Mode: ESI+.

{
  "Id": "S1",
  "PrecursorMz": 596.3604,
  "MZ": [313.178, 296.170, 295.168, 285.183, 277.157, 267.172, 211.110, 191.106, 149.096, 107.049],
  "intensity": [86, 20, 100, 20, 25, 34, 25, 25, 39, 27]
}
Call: Ion formula probably C35H50NO7+. (p = 0.75). Retention 644 s.

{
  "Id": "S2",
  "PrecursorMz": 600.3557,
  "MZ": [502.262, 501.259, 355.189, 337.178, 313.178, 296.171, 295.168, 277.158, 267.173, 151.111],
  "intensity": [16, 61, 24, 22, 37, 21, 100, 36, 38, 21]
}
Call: Ion C34H50NO8+, likely [M+NH4]+ of C34H46O8; structure open. A better scan would help confirm this. (p = 0.92). Retention 645 s.

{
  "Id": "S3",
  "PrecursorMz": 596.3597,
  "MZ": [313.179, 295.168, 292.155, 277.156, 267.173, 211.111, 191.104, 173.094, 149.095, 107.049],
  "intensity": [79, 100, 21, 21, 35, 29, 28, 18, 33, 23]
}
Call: Fragments: 313.179 C20H25O3+, 295.168 C20H23O2+. Ion formula probably C35H50NO7+. (p = 0.75). Retention 645 s.

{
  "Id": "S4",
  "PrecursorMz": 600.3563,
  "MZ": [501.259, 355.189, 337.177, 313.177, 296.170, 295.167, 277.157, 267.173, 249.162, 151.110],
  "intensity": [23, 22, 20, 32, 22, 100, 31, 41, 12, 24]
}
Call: Ion C34H50NO8+, likely [M+NH4]+ of C34H46O8; structure open. A better scan would help confirm this. (p = 0.92). Retention 646 s.

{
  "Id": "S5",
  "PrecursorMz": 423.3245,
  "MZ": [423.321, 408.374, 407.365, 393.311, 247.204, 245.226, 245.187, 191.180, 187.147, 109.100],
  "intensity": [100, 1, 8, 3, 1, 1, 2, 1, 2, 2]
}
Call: Ion formula probably C29H43O2+. May be an in-source fragment. (p = 0.55). Retention 648 s.

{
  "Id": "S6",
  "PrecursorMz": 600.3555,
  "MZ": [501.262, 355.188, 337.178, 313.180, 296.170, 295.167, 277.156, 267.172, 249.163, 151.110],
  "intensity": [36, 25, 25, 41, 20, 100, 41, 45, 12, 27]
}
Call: Ion C34H50NO8+, likely [M+NH4]+ of C34H46O8; structure open. A better scan would help confirm this. (p = 0.92). Retention 649 s.

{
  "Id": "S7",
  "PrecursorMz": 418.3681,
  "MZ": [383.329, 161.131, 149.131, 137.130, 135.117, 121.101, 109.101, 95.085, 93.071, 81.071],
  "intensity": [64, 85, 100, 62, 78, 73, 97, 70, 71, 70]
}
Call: Fragment formulas: 161.131 C12H17+, 149.131 C11H17+, 109.101 C8H13+. Ion C27H48NO2+, likely [M+NH4]+ of C27H44O2; structure open. (p = 0.77). Retention 662 s.

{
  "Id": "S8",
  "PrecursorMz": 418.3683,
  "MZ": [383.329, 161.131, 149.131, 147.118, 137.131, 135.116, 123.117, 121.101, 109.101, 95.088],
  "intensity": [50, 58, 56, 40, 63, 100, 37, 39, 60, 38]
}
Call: Fragments: 161.131 C12H17+, 137.131 C10H17+, 135.116 C10H15+, 109.101 C8H13+. Ion C27H48NO2+, likely [M+NH4]+ of C27H44O2; structure open. (p = 0.77). Retention 663 s.

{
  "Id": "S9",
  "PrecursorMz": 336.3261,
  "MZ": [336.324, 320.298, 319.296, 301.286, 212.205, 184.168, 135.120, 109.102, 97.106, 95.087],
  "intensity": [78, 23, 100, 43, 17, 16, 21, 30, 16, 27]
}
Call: Fragment formulas: 319.296 C22H39O+, 301.286 C22H37+, 109.102 C8H13+. Probably FA 22:2 amide, C22H41NO, as [M+H]+. (p = 0.75). Retention 674 s.

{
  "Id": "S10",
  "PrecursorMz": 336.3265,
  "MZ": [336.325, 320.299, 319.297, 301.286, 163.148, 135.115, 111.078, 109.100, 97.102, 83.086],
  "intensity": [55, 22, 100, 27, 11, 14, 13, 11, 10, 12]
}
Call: Ion formula probably C22H42NO+. (p = 0.60). Retention 675 s.

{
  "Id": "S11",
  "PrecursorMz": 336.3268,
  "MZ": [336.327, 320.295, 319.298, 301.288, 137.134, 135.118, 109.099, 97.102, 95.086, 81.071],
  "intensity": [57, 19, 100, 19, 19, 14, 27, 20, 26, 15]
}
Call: Fragment formulas: 320.295 C21H38NO+, 319.298 C22H39O+, 137.134 C10H17+, 109.099 C8H13+, 97.102 C7H13+, 95.086 C7H11+. Tentatively the lipid FA 22:2 amide (C22H41NO, [M+H]+). (p = 0.82). Retention 676 s.

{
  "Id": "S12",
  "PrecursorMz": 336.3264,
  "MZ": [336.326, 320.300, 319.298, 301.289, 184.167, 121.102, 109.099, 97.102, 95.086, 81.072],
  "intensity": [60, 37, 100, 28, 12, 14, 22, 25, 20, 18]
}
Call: Assigned ions: 319.298 C22H39O+, 301.289 C22H37+. Probably FA 22:2 amide, C22H41NO, as [M+H]+. (p = 0.75). Retention 676 s.

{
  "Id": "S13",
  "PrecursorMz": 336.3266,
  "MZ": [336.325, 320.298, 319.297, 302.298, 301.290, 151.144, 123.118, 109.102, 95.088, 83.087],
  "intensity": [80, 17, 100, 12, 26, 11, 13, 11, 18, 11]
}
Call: Ion formula probably C22H42NO+. (p = 0.60). Retention 677 s.

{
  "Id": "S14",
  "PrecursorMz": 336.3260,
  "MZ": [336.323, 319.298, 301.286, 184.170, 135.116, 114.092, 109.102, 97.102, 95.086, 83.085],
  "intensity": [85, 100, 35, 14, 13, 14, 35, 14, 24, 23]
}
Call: Fragment formulas: 319.298 C22H39O+, 109.102 C8H13+. Tentatively the lipid FA 22:2 amide (C22H41NO, [M+H]+). (p = 0.76). Retention 677 s.

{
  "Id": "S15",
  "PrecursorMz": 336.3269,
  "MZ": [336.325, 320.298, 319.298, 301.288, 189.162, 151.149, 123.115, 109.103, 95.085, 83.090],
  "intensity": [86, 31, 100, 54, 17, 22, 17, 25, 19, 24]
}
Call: Fragments: 319.298 C22H39O+, 301.288 C22H37+. Tentatively the lipid FA 22:2 amide (C22H41NO, [M+H]+). (p = 0.58). Retention 679 s.

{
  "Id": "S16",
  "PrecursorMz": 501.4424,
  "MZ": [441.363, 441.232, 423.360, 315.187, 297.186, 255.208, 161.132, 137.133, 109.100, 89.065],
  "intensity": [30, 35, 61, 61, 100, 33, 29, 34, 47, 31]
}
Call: Ion formula probably C32H57N2O2+. Another ion of the same compound would help confirm this. Much of the strong signal is not assigned to this ion. Retention 694 s.

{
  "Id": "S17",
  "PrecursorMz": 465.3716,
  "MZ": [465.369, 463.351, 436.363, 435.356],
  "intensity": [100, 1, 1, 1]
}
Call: Ion formula probably C30H50NaO2+. (p = 0.51). Retention 701 s.
Ranked candidates for C30H50O2 [M+Na]+: CC(C)=CCCC1(C)OC1CCC(C)=CCCC=C(C)CCC=C(C)CCC1OC1(C)C, p=0.15 | other, p=0.85

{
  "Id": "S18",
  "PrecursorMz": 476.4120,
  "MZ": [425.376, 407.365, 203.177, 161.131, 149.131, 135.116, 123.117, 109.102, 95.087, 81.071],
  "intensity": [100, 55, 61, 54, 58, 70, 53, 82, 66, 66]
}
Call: Assigned ions: 135.116 C10H15+, 109.102 C8H13+, 81.071 C6H9+. Ion C30H54NO3+, likely [M+NH4]+ of C30H50O3; structure open. (p = 0.95). Retention 710 s.

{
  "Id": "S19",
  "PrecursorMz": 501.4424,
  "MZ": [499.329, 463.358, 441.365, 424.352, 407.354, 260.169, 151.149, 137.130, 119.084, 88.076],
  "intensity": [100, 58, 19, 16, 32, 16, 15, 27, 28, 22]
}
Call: Ion formula C32H57N2O2+; adduct and structure open. Another ion of the same compound would help confirm this. Much of the strong signal is not assigned to this ion. Retention 712 s.

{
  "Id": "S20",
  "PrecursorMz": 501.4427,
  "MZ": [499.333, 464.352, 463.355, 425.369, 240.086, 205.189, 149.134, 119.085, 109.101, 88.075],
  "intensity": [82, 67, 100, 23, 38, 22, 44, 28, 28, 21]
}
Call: Ion formula C32H57N2O2+; adduct and structure open. Another ion of the same compound would help confirm this. Retention 713 s.

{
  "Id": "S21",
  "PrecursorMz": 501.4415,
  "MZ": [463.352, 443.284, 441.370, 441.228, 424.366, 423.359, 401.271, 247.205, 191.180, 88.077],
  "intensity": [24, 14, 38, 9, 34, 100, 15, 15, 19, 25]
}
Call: Formula candidates: C32H57N2O2+ (70% of fragment height). Fragments with one fitting formula: 88.077 C4H10NO+. Retention 732 s.

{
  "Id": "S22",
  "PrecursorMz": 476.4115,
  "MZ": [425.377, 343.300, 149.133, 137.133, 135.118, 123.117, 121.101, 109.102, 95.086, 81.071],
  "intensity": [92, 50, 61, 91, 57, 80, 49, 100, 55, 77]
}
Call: Fragment formulas: 137.133 C10H17+, 123.117 C9H15+, 109.102 C8H13+. Ion C30H54NO3+, likely [M+NH4]+ of C30H50O3; structure open. (p = 0.90). Retention 743 s.

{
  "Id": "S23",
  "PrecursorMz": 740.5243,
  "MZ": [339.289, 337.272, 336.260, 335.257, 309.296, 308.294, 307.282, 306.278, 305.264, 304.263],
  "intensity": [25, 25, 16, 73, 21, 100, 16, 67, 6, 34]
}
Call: Fragments: 335.257 C21H35O3+, 308.294 C20H38NO+, 306.278 C20H36NO+. [M+H]+ of C41H74NO8P; a weak lead is CCC=CCC=CCC=CCCCCCCCC(=O)OCC(O)COP(=O)(O)OCCNC(=O)CCCCCCCC=CCCCCCCCC or something close to it. (p = 0.53). Retention 745 s.
Ranked candidates for C41H74NO8P [M+H]+: CCC=CCC=CCC=CCCCCCCCC(=O)OCC(O)COP(=O)(O)OCCNC(=O)CCCCCCCC=CCCCCCCCC, p=0.40 | other, p=0.60

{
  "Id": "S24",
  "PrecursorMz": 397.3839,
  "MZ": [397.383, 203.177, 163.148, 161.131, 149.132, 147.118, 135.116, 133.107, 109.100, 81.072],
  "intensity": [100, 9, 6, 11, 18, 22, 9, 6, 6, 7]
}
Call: Assigned ions: 161.131 C12H17+, 149.132 C11H17+, 147.118 C11H15+. Ion formula probably C29H49+. (p = 0.83). Retention 745 s.

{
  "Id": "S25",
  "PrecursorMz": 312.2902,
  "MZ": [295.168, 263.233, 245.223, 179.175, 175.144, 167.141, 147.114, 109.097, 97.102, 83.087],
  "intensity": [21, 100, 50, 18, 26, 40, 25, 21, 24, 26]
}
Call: Assigned ions: 245.223 C18H29+, 167.141 C11H19O+, 97.102 C7H13+, 83.087 C6H11+. Ion formula probably C19H38NO2+. Much of the strong signal is not assigned to this ion. Retention 746 s.

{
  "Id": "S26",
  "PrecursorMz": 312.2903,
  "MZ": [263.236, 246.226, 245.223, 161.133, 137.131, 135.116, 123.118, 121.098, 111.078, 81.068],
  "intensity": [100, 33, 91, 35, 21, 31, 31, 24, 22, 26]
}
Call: Assigned ions: 263.236 C18H31O+, 245.223 C18H29+, 161.133 C12H17+, 135.116 C10H15+, 123.118 C9H15+, 81.068 C6H9+. Ion formula probably C19H38NO2+. (p = 0.86). Retention 748 s.

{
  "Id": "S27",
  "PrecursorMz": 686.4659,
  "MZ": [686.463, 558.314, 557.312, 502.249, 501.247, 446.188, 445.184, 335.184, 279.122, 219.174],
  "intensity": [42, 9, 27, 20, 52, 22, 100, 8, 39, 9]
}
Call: Fragments: 557.312 C32H45O8+, 501.247 C28H37O8+, 445.184 C24H29O8+, 335.184 C19H27O5+, 279.122 C15H19O5+, 219.174 C15H23O+. Ion C40H64NO8+, likely [M+NH4]+ of C40H60O8; structure open. (p = 0.74). Retention 749 s.
Ranked candidates for C40H60O8 [M+NH4]+: CC(C)(C)c1cc(CCC(=O)OCC2(COC(=O)CCc3cc(C(C)(C)C)c(O)c(C(C)(C)C)c3)COCOC2)cc(C(C)(C)C)c1O (in silico), p=0.17 | other, p=0.83

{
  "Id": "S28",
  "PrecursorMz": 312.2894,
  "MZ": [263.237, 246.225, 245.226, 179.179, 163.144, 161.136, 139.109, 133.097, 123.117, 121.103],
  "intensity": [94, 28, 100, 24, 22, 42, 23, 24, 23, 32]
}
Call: Fragments: 263.237 C18H31O+, 245.226 C18H29+. Ion formula probably C19H38NO2+. (p = 0.81). Retention 749 s.

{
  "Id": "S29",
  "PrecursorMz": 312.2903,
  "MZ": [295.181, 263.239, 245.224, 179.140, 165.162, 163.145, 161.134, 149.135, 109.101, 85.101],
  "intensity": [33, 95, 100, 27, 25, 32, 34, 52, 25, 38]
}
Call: Assigned ions: 263.239 C18H31O+, 245.224 C18H29+. Ion formula probably C19H38NO2+. (p = 0.80). Retention 750 s.

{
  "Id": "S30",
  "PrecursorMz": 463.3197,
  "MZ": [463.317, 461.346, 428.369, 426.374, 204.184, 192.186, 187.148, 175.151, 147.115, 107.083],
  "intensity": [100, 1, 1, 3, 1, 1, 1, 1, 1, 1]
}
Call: Ion formula C29H44NaO3+; adduct and structure open. Another ion of the same compound would help confirm this. (p = 0.93). Retention 764 s.

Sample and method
Source: Euphorbia peplus
Instrument: Maxis II q-TOF
Preparation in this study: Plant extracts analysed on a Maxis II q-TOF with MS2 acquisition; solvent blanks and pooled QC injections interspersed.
Data set: Various plant parts
